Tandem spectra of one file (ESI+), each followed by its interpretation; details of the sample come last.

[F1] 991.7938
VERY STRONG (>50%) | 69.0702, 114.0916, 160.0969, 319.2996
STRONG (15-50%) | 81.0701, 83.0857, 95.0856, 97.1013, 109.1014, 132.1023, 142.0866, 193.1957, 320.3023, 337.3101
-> Fragments with one fitting formula: 160.0969 C7H14NO3+, 142.0866 C7H12NO2+, 132.1023 C6H14NO2+, 114.0916 C6H12NO+, 109.1014 C8H13+, 97.1013 C7H13+, 95.0856 C7H11+, 83.0857 C6H11+, 81.0701 C6H9+, 69.0702 C5H9+. Formula: undetermined. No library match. Eluted at 443 s.

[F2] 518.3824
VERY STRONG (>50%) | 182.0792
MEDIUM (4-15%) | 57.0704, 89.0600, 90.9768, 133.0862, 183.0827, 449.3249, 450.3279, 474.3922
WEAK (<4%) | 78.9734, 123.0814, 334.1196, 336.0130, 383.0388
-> [M+Na]+ of C29H53NO5; probably Orlistat, CCCCCCCCCCCC(CC1OC(=O)C1CCCCCC)OC(=O)C(CC(C)C)NC=O or a near isomer. Eluted at 447 s.
Candidates for C29H53NO5 [M+Na]+, with the chance of each: CCCCCCCCCC(CC1OC(=O)C1CCCCCCCC)OC(=O)C(CC(C)C)NC=O 0.16; Orlistat, CCCCCCCCCCCC(CC1OC(=O)C1CCCCCC)OC(=O)C(CC(C)C)NC=O 0.15; CCCCCCCCCCCC(CC1OC(=O)C1CCCCCC)OC(=O)C(NC(C)=O)C(C)C 0.14; CCCCCCCCCCCC(CC1OC(=O)C1CCCCCC)OC(=O)C(NC=O)C(C)CC 0.11; CCCCCCC1C(=O)OC1CC(CCCCCCCCC(C)C)OC(=O)C(CC(C)C)NC=O 0.05; other 0.39
Fragment ions: 57.0704 C4H9+; 182.0792 C7H13NNaO3+; 449.3249 C25H46NaO5+ loss of C4H7N; 474.3922 C28H53NNaO3+ loss of CO2

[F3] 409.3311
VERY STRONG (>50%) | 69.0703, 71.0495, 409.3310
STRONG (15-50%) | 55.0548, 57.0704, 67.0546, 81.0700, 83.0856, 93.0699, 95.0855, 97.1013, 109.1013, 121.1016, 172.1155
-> Ion formula C25H45O4+; adduct and structure open. Eluted at 448 s.
Fragment ions: 55.0548 C4H7+; 57.0704 C4H9+; 67.0546 C5H7+; 69.0703 C5H9+; 71.0495 C4H7O+; 81.0700 C6H9+; 83.0856 C6H11+; 93.0699 C7H9+; 95.0855 C7H11+; 97.1013 C7H13+; 109.1013 C8H13+; 121.1016 C9H13+; 409.3310 C25H45O4+ precursor

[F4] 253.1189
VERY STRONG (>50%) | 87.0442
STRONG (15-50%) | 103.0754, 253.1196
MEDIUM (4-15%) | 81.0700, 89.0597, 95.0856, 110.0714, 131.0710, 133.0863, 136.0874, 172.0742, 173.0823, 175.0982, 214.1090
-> Fragments with one fitting formula: 173.0823 C9H9N4+, 136.0874 C7H10N3+, 133.0863 C6H13O3+, 110.0714 C5H8N3+, 103.0754 C5H11O2+, 95.0856 C7H11+, 89.0597 C4H9O2+, 87.0442 C4H7O2+, 81.0700 C6H9+. Formula: undetermined. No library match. Eluted at 474 s.

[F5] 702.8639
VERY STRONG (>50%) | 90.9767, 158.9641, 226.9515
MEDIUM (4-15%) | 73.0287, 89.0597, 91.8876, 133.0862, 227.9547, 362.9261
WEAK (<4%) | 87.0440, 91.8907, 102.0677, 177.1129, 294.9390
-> Fragments with one fitting formula: 89.0597 C4H9O2+, 73.0287 C3H5O2+. Formula: undetermined. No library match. Eluted at 498 s.

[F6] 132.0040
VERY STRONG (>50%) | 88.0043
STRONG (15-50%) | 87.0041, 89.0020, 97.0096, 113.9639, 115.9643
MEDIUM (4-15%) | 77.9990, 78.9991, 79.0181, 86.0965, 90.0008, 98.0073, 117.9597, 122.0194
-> Fragments with one fitting formula: 79.0181 C5H3O+. Formula: undetermined. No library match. Eluted at 507 s.

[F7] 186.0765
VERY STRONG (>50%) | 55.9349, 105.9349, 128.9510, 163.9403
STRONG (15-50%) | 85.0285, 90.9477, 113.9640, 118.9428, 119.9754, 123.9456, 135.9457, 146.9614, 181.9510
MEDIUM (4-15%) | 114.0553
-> Likely inorganic or metal-containing ion. Eluted at 545 s.

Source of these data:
Species: Homo sapiens
Instrument: Q Exactive
Study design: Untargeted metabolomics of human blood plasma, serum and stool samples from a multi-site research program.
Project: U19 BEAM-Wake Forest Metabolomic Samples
Tags: Serum, Plasma, Fecal
